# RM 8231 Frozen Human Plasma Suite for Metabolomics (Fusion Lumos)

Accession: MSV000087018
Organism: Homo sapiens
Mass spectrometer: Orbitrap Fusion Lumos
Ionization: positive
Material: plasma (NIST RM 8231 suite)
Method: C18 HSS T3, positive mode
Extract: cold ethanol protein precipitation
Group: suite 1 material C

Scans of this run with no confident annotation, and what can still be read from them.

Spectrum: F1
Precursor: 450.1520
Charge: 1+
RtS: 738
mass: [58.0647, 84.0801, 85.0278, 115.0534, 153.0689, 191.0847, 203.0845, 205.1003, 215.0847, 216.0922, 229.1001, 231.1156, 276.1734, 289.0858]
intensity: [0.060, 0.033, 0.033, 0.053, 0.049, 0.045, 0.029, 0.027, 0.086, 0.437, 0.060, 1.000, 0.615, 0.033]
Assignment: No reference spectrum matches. Ranked ion formulas (unconfirmed): C25H24NO7+, score 0.15. Low-mass fragments fit 115.0534 C9H7+, 58.0647 C3H8N+.

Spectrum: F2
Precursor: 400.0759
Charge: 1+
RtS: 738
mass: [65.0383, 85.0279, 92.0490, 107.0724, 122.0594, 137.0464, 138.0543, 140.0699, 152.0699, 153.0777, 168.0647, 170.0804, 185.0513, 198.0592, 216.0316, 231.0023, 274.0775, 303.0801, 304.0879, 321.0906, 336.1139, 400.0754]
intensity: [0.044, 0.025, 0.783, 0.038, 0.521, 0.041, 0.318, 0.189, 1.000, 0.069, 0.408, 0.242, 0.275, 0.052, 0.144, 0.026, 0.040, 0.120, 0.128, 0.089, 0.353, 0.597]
ion: [null, null, "C6H6N+", null, null, null, null, null, null, null, null, null, "C8H7F2N2O+ (piece *c1nc2ccc(OC(F)F)cc2[nH]1)", null, null, null, null, "C15H11F2N3O2+•", "C15H12F2N3O2+", null, "C16H16F2N3O3+", "C16H16F2N3O5S+ precursor"]
Assignment: Likely COc1ccnc(CS(=O)(=O)c2nc3ccc(OC(F)F)cc3[nH]2)c1OC (C16H15F2N3O5S, [M+H]+). (p = 0.81).
Candidates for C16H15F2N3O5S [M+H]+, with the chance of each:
- COc1ccnc(CS(=O)(=O)c2nc3ccc(OC(F)F)cc3[nH]2)c1OC (0.81)
- something else (0.19)

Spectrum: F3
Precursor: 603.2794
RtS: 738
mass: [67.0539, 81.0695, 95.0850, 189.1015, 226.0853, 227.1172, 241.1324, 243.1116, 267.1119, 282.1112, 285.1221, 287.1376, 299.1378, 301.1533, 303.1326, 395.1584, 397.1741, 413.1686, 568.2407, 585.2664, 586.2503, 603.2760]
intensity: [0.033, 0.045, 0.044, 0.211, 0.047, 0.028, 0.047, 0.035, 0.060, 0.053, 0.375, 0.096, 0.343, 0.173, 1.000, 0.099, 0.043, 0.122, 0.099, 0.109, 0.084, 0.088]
ion: [null, "C6H9+", "C7H11+", "C11H13N2O+", "C14H12NO2+", null, "C15H17N2O+", null, "C16H15N2O2+", "C17H16NO3+", "C16H17N2O3+", "C16H19N2O3+", "C17H19N2O3+", "C17H21N2O3+", "C16H19N2O4+", "C22H23N2O5+", "C22H25N2O5+", "C22H25N2O6+", "C33H34N3O6+", "C33H37N4O6+", "C33H36N3O7+", "C33H39N4O7+ precursor"]
Assignment: Ion C33H39N4O7+, likely [M+H]+ of C33H38N4O7; structure open. Likely class: Tetrapyrroles and derivatives. (p = 0.88).
Candidates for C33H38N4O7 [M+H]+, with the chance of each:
- CCC1=C(C)C(=CC2=NC(=Cc3[nH]c(C=C4NC(=O)C(C)=C4CCO)c(C)c3CCC(=O)O)C(CCC(=O)O)=C2C)NC1=O (0.10)
- something else (0.90)

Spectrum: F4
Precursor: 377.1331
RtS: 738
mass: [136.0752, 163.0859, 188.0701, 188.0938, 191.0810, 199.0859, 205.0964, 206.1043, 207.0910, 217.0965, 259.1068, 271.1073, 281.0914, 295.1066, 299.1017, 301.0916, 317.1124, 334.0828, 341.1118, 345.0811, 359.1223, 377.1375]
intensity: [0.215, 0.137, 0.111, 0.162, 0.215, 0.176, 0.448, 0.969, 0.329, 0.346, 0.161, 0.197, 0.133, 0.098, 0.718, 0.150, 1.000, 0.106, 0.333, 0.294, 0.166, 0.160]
ion: ["C8H10NO+", "C9H11N2O+", "C11H10NO2+", "C11H12N2O+•", "C10H11N2O2+", "C12H11N2O+", "C11H13N2O2+", "C11H14N2O2+•", "C14H11N2+", "C12H13N2O2+", "C14H15N2O3+", null, null, "C17H15N2O3+", null, "C16H15NO5+•", null, null, "C18H17N2O5+", "C17H15NO7+•", "C18H19N2O6+", null]
Assignment: Ion C18H21N2O7+, likely [M+H]+ of C18H20N2O7; structure open. (p = 0.80)

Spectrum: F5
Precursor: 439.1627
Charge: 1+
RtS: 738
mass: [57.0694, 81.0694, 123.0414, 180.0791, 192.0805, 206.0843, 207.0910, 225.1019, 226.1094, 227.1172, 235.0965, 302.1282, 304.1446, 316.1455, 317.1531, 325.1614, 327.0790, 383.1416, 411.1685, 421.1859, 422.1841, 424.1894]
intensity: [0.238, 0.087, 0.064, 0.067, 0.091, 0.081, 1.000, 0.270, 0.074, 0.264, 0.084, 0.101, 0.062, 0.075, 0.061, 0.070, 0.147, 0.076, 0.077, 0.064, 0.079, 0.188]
ion: ["C4H9+", "C6H9+", null, "C13H10N+", null, null, "C14H11N2+", "C13H18ClO+", "C11H17ClN3+", null, "C14H11N4+", "C18H21ClNO+", null, null, null, null, null, null, null, null, null, null]
Assignment: Ion formula probably C22H24ClN6O2+. (p = 0.51)

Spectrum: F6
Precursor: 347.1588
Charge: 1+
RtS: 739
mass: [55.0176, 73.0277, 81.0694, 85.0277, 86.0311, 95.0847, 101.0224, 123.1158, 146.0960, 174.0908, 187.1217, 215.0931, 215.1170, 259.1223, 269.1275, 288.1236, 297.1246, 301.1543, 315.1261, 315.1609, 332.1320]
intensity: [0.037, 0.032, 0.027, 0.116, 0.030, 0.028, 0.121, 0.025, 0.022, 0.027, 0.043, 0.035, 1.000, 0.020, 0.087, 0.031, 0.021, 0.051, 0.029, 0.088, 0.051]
ion: [null, null, null, "C4H5O2+", null, null, "C4H5O3+", null, null, null, "C12H15N2+", null, "C13H15N2O+", null, "C16H17N2O2+", null, null, null, null, null, null]
Assignment: Ion formula probably C18H23N2O5+. (p = 0.60)

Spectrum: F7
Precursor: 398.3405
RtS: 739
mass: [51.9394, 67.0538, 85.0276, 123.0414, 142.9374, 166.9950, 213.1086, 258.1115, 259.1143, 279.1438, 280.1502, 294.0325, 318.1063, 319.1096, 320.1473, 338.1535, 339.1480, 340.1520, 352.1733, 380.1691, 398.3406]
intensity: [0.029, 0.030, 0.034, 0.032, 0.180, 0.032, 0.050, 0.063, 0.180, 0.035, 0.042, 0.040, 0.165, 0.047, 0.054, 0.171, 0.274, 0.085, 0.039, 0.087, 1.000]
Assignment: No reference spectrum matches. No formula scored well. Low-mass fragments fit 85.0276 C4H5O2+, 67.0538 C5H7+.

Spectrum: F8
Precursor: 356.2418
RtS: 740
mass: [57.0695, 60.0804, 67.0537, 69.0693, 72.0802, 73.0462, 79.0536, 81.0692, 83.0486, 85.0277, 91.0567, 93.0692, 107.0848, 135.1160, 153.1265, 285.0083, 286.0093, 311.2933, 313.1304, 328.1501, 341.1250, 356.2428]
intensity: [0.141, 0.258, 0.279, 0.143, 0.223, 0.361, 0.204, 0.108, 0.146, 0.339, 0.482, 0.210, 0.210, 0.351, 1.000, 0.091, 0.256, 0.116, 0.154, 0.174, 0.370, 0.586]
ion: ["C4H9+", "C3H10N+", "C5H7+", "C5H9+", "C4H10N+", null, "C6H7+", "C6H9+", "C5H7O+", "C4H5O2+", null, "C7H9+", "C8H11+", "C10H15+", "C10H17O+", null, null, null, null, null, null, "C19H34NO5+ precursor"]
Assignment: Ion formula probably C19H34NO5+. (p = 0.50)
